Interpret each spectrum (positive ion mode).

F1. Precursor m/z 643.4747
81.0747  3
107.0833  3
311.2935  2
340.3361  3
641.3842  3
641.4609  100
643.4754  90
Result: Composition C34H68NaO9+; not identified further. This ion alone may not settle the call. tR 7.4 min.

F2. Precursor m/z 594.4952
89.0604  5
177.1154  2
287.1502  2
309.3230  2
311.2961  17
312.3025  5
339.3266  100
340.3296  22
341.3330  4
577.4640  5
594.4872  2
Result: Ion C32H68NO8+, likely [M+NH4]+ of C32H64O8; structure open. Some main peaks are unassigned, so the spectrum may be mixed. tR 7.4 min.

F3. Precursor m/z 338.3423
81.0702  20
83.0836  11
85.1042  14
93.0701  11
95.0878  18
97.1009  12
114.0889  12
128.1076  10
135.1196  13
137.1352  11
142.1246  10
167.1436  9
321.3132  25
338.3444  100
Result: Composition C22H44NO+; not identified further. tR 7.4 min.

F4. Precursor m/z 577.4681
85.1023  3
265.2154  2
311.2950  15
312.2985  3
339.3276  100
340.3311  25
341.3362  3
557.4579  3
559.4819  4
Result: Ion formula probably C32H65O8+. A better scan would help confirm this. tR 7.4 min.
Annotated peaks: m/z 311.2950 C20H39O2+ | m/z 339.3276 C22H43O2+
Structure candidates for C32H64O8 [M+H]+, most likely first: CCCCCCCCCCCCCCCCCCCC(=O)OCCOCCOCCOCCOCCOCCO (in silico), p=13% | something else, p=87%

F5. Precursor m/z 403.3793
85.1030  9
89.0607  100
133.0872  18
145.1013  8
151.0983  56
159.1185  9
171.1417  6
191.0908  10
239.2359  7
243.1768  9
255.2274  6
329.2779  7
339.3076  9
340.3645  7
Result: Ion C24H51O4+, likely [M+H]+ of C24H50O4; structure open. A better scan would help confirm this. tR 7.5 min.
Annotated peaks: m/z 151.0983 C6H15O4+
Structure candidates for C24H50O4 [M+H]+, most likely first: 2-[2-(2-octadecoxyethoxy)ethoxy]ethanol, CCCCCCCCCCCCCCCCCCOCCOCCOCCO, p=35% | something else, p=65%

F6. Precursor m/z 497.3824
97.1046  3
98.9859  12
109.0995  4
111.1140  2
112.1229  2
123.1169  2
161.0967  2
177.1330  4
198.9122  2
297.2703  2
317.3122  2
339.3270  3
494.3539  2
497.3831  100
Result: By mass alone: 123.1169 C9H15+. tR 7.5 min.

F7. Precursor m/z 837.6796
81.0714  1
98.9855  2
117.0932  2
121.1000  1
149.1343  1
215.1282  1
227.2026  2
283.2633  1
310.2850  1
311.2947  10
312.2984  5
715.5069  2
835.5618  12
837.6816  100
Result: By mass alone: 149.1343 C11H17+, 81.0714 C6H9+. tR 7.6 min.

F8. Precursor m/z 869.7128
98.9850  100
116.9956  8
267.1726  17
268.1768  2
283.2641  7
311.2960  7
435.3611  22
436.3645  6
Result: Ion formula probably C48H103O8P2+. This ion alone may not settle the call. tR 7.6 min.
Annotated peaks: m/z 98.9850 H4O4P+ | m/z 267.1726 C12H28O4P+ | m/z 283.2641 C18H35O2+ | m/z 311.2960 C20H39O2+ | m/z 435.3611 C24H52O4P+

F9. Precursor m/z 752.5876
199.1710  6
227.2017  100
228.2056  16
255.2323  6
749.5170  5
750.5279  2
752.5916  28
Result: Ion C40H82NO11+, likely [M+NH4]+ of C40H78O11; structure open. Likely class: Glycerolipids. tR 7.6 min.
Annotated peaks: m/z 199.1710 C12H23O2+ | m/z 227.2017 C14H27O2+ | m/z 255.2323 C16H31O2+ | m/z 752.5916 C40H82NO11+ precursor
Structure candidates for C40H78O11 [M+NH4]+, most likely first: CCCCCCCCCCCC(=O)OCCOCCOCCOCCOCCOCCOCCOCCOC(=O)CCCCCCCCCCC, p=30% | CCCCCCCCCCCCCC(=O)OCCOCCOCCOCCOCCOCCOCCOCCOC(=O)CCCCCCCCC (in silico), p=6% | something else, p=64%

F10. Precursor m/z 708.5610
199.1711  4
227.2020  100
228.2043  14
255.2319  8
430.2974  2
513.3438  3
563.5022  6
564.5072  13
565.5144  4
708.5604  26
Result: Ion C38H78NO10+, likely [M+NH4]+ of C38H74O10; structure open. A better scan would help confirm this. tR 7.8 min.
Annotated peaks: m/z 227.2020 C14H27O2+ | m/z 708.5604 C38H78NO10+ precursor
Structure candidates for C38H74O10 [M+NH4]+, most likely first: CCCCCCCCCCCC(=O)OCCOCCOCCOCCOCCOCCOCCOC(=O)CCCCCCCCCCC, p=24% | CCCCCCCCCCCCCCCC(=O)OCCOCCOCCOCCOCCOCCOCCOC(=O)CCCCCCC, p=20% | something else, p=56%

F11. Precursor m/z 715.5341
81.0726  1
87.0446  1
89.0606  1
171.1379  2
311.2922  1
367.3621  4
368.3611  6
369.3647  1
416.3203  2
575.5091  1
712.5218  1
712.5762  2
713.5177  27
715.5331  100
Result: Ion formula probably C38H76NaO10+. This ion alone may not settle the call. tR 7.8 min.

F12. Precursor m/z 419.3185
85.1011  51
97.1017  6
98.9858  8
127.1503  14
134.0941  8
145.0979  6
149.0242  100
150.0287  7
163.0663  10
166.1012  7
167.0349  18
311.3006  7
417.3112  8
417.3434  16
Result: Ion C26H43O4+, likely [M+H]+ of C26H42O4; structure open. A better scan would help confirm this. tR 7.9 min.
Annotated peaks: m/z 85.1011 C6H13+ | m/z 97.1017 C7H13+ | m/z 149.0242 C8H5O3+ | m/z 167.0349 C8H7O4+
Structure candidates for C26H42O4 [M+H]+, most likely first: Diisononyl phthalate, CC(C)CCCCCCOC(=O)c1ccccc1C(=O)OCCCCCCC(C)C, p=15% | Octyl decyl phthalate, CCCCCCCCCCOC(=O)c1ccccc1C(=O)OCCCCCCCC, p=5% | Bis(3,5,5-trimethylhexyl) phthalate, CC(CCOC(=O)c1ccccc1C(=O)OCCC(C)CC(C)(C)C)CC(C)(C)C, p=4% | bis(3,4,4-trimethylhexyl) benzene-1,2-dicarboxylate, CCC(C)(C)C(C)CCOC(=O)c1ccccc1C(=O)OCCC(C)C(C)(C)CC, p=3% | bis(4,5,5-trimethylhexyl) benzene-1,2-dicarboxylate, CC(CCCOC(=O)c1ccccc1C(=O)OCCCC(C)C(C)(C)C)C(C)(C)C, p=3% | something else, p=70%

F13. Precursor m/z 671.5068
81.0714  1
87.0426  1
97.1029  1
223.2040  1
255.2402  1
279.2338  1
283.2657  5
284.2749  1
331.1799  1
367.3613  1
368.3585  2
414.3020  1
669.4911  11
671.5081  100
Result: By mass alone: 97.1029 C7H13+, 81.0714 C6H9+. tR 8.0 min.

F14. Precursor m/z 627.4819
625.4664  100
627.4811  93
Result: Composition C34H68NaO8+; not identified further. This ion alone may not settle the call. tR 8.0 min.

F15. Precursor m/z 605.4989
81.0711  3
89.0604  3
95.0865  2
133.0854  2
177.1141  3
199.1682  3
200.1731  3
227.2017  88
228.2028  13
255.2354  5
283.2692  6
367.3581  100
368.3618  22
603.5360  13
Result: Ion C34H69O8+, likely [M+H]+ of C34H68O8; structure open. A better scan would help confirm this. tR 8.0 min.
Annotated peaks: m/z 227.2017 C14H27O2+ | m/z 367.3581 C24H47O2+
Structure candidates for C34H68O8 [M+H]+, most likely first: CCCCCCCCCCCCCCCCCCCCCC(=O)OCCOCCOCCOCCOCCOCCO (in silico), p=16% | something else, p=84%

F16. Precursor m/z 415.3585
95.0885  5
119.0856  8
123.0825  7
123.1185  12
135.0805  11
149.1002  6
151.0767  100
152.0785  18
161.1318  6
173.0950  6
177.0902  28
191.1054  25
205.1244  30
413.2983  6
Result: Ion formula probably C28H47O2+. A better scan would help confirm this. tR 8.2 min.
Annotated peaks: m/z 119.0856 C9H11+ | m/z 123.1185 C9H15+ | m/z 135.0805 C9H11O+ | m/z 151.0767 C9H11O2+ | m/z 205.1244 C13H17O2+
Structure candidates for C28H46O2 [M+H]+, most likely first: CC(C)=CCCC(C)CCCC(C)CCCC1(C)CCc2cc(O)c(C)c(C)c2O1, p=10% | CC(=CCCC1(C)CCc2cc(O)c(C)c(C)c2O1)CCCC(C)CCCC(C)C, p=9% | CC(=CCCC(C)CCCC1(C)CCc2cc(O)c(C)c(C)c2O1)CCCC(C)C, p=9% | CC(=CCCC(C)CCCC1(C)CCc2c(C)c(O)cc(C)c2O1)CCCC(C)C, p=7% | CC(C)=CCCC(C)CCCC(C)CCCC1(C)CCc2c(C)c(O)cc(C)c2O1, p=6% | something else, p=59%

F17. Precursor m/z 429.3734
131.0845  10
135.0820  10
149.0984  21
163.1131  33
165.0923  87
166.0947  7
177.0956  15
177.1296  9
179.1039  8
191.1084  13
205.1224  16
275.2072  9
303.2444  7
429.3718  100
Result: Tentative formulas, best first: C29H49O2+, score 0.77. Assuming C29H49O2+: peaks explained: 205.1224 C13H17O2+, 191.1084 C12H15O2+, 177.1296 C12H17O+, 165.0923 C10H13O2+, 163.1131 C11H15O+, 135.0820 C9H11O+. tR 8.3 min.

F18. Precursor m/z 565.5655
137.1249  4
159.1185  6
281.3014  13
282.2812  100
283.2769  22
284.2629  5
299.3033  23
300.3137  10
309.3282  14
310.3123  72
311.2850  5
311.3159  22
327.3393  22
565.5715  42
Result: Likely N-[2-(hexadecanoylamino)ethyl]octadecanamide, CCCCCCCCCCCCCCCCCC(=O)NCCNC(=O)CCCCCCCCCCCCCCC or a close isomer (C36H72N2O2, [M+H]+). Likely class: Fatty Acyls. tR 8.3 min.
Annotated peaks: m/z 159.1185 C12H15+ | m/z 282.2812 C18H36NO+ | m/z 283.2769 C17H35N2O+ | m/z 309.3282 C20H41N2+ | m/z 310.3123 C20H40NO+ | m/z 327.3393 C20H43N2O+ | m/z 565.5715 C36H73N2O2+ precursor
Structure candidates for C36H72N2O2 [M+H]+, most likely first: N-[2-(hexadecanoylamino)ethyl]octadecanamide, CCCCCCCCCCCCCCCCCC(=O)NCCNC(=O)CCCCCCCCCCCCCCC, p=76% | something else, p=24%

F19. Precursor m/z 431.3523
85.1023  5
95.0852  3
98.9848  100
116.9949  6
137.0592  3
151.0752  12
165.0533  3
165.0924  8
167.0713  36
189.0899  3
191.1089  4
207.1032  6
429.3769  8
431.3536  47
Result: Ion formula probably C28H47O3+. A better scan would help confirm this. Some main peaks are unassigned, so the spectrum may be mixed. tR 8.3 min.

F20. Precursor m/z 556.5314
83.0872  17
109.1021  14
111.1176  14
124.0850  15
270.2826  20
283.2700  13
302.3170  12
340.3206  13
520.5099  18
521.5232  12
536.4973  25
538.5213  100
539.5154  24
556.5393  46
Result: Ion formula probably C34H70NO4+. tR 8.3 min.
Annotated peaks: m/z 109.1021 C8H13+ | m/z 111.1176 C8H15+ | m/z 270.2826 C17H36NO+ | m/z 520.5099 C34H66NO2+ (loss of 2 H2O) | m/z 538.5213 C34H68NO3+ (loss of H2O) | m/z 556.5393 C34H70NO4+ precursor

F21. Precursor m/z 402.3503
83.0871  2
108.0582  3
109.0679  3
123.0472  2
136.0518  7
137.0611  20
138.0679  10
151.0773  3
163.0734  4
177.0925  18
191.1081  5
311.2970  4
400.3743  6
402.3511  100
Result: By mass alone: 151.0773 C9H11O2+, 83.0871 C6H11+. tR 8.5 min.

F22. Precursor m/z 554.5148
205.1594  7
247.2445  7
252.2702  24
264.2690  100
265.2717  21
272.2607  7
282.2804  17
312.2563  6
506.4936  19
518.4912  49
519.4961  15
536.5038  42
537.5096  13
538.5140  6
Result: Ion C34H68NO4+, likely [M+H]+ of C34H67NO4; structure open. A better scan would help confirm this. tR 8.6 min.
Annotated peaks: m/z 205.1594 C14H21O+ | m/z 247.2445 C18H31+ | m/z 252.2702 C17H34N+ | m/z 264.2690 C18H34N+ | m/z 272.2607 C16H34NO2+ | m/z 282.2804 C18H36NO+ | m/z 312.2563 C18H34NO3+ | m/z 506.4936 C33H64NO2+ (loss of CH4O2) | m/z 536.5038 C34H66NO3+ (loss of H2O)

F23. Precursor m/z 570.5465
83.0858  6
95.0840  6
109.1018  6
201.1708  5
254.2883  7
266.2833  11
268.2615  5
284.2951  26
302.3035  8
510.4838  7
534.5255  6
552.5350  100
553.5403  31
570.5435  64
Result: By mass alone: 109.1018 C8H13+, 83.0858 C6H11+. tR 8.6 min.

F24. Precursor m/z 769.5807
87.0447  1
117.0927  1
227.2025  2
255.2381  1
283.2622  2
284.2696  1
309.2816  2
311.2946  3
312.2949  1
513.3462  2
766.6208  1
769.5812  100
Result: By mass alone: 117.0927 C6H13O2+, 87.0447 C4H7O2+. tR 8.7 min.

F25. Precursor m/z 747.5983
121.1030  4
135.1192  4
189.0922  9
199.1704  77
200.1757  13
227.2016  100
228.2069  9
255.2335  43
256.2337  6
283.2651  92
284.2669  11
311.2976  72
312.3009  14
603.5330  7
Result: [M+H]+ of C42H82O10; a weak lead is CCCCCCCCCCCCCCCC(=O)OCCOCCOCCOCCOCCOCCOCCOC(=O)CCCCCCCCCCC or something close to it. tR 8.8 min.
Annotated peaks: m/z 121.1030 C9H13+ | m/z 189.0922 C12H13O2+ | m/z 199.1704 C12H23O2+ | m/z 227.2016 C14H27O2+ | m/z 255.2335 C16H31O2+ | m/z 283.2651 C18H35O2+ | m/z 311.2976 C20H39O2+

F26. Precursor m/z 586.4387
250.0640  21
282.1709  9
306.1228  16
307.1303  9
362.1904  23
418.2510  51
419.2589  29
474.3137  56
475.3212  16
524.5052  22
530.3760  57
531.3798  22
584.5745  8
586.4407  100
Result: Ion C36H61NO3P+, likely [M+H]+ of C36H60NO3P; structure open. Likely class: Benzene and substituted derivatives. tR 8.8 min.
Annotated peaks: m/z 250.0640 C12H13NO3P+ | m/z 362.1904 C20H29NO3P+ | m/z 418.2510 C24H37NO3P+ | m/z 419.2589 C24H38NO3P+• | m/z 474.3137 C28H45NO3P+ | m/z 475.3212 C28H46NO3P+• | m/z 530.3760 C32H53NO3P+ (loss of C4H8) | m/z 586.4407 C36H61NO3P+ precursor
Structure candidates for C36H60NO3P [M+H]+, most likely first: CCCCN(CCCC)P(=O)(Oc1ccc(C(C)(C)C)cc1C(C)(C)C)Oc1ccc(C(C)(C)C)cc1C(C)(C)C (in silico), p=11% | CC(C)(C)c1cc(C(C)(C)C)c(OP(N)(=O)Oc2c(C(C)(C)C)cc(C(C)(C)C)cc2C(C)(C)C)c(C(C)(C)C)c1 (in silico), p=3% | something else, p=86%

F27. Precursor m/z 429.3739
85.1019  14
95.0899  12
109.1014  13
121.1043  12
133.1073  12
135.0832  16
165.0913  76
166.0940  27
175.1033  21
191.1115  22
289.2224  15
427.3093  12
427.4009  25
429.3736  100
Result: Ion formula probably C29H49O2+. tR 8.9 min.

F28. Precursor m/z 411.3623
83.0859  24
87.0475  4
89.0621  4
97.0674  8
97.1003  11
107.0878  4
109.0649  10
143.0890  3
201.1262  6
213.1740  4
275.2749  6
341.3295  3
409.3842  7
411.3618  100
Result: Ion formula probably C29H47O+. tR 9.0 min.

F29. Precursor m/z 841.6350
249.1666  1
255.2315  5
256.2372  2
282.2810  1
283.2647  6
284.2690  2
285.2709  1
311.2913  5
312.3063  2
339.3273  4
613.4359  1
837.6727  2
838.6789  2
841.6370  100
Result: Not annotated. tR 9.0 min.

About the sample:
Sample origin: Homo sapiens
Acquired on: maXis
Study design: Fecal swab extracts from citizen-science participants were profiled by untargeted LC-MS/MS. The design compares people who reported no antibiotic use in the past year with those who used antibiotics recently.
Material: feces (swab extract)
Method: RP C18 LC-MS/MS positive, maXis qTOF
Extract: 90% ethanol
Project: AMG 500 antibiotics 09222016
